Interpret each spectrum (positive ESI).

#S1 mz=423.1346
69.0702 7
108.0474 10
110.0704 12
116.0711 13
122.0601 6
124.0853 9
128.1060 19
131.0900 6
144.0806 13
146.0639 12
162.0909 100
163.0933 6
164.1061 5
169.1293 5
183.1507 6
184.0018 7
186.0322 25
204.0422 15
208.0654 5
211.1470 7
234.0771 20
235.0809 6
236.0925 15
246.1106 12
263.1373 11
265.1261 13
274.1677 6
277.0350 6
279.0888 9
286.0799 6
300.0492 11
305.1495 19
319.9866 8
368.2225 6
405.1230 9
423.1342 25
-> Low-mass fragments fit 144.0806 C10H10N+, 122.0601 C7H8NO+, 116.0711 C5H10NO2+, 110.0704 C5H8N3+, 69.0702 C5H9+. RT 171 s.

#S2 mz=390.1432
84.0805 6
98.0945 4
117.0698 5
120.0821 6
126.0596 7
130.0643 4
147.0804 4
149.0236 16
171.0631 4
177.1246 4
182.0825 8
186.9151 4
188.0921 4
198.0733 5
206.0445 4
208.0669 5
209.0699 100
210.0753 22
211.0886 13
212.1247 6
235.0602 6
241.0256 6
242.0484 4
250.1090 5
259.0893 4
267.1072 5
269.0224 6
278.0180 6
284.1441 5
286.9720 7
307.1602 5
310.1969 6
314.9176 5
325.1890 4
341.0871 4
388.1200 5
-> Tentative composition C22H20N3O4+. RT 194 s.
Peaks:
  84.0805 C5H10N+
  117.0698 C9H9+
  130.0643 C9H8N+
  147.0804 C10H11O+
  149.0236 C8H5O3+
  206.0445 C10H8NO4+
  209.0699 C13H9N2O+
  284.1441 C21H18N+
Structure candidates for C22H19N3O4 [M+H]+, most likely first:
  Cc1cc(OCC(=O)NNc2c3ccccc3nc3ccc(O)cc23)ccc1O (in silico), p=12%
  something else, p=88%

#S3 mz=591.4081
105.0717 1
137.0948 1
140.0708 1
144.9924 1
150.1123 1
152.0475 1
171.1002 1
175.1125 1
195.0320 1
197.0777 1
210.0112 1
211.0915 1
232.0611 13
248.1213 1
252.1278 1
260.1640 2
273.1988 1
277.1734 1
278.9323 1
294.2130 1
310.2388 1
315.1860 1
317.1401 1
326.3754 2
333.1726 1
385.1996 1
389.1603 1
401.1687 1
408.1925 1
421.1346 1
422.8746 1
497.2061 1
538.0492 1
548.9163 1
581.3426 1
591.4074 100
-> Low-mass fragments fit 150.1123 C6H16NO3+, 140.0708 C7H10NO2+. RT 420 s.

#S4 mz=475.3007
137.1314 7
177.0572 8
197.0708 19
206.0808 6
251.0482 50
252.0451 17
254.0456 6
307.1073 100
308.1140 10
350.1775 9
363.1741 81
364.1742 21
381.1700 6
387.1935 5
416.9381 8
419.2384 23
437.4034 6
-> Mass differences fit C4H8 to 419.2384. Low-mass fragments fit 137.1314 C10H17+. RT 533 s.

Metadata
Sample origin: Pseudomonas aeruginosa
MS platform: impact
This injection: setting: static 24-well plate, 37 C; porcine gastric mucin % w/v: 0.5; strain: PAO1; medium: SCFM2 artificial sputum medium; time: 72 h
Title: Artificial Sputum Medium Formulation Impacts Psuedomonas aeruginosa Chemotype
Tags: artificial sputum medium, ASM, Biofilm
